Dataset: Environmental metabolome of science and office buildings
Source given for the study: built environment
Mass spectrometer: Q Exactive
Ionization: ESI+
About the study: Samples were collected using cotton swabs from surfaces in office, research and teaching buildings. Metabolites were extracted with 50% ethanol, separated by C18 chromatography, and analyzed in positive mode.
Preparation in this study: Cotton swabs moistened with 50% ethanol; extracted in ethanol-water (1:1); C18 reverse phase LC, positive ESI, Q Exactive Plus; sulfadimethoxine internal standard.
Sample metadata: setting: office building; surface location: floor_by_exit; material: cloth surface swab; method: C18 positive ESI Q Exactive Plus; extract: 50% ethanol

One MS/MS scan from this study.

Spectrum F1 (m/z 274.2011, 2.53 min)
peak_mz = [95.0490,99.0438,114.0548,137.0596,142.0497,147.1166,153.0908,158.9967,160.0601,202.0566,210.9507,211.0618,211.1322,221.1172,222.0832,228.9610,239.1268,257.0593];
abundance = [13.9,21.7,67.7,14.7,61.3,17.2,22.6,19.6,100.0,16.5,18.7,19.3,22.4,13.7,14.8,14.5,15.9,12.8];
label = ["C6H7O+","C5H7O2+","","C8H9O2+","","C11H15+","","","C6H10NO4+","","","","C12H19O3+ (loss of C2H9NO)","","","","",""]
Best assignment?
Ion formula probably C14H28NO4+. (p = 0.77)
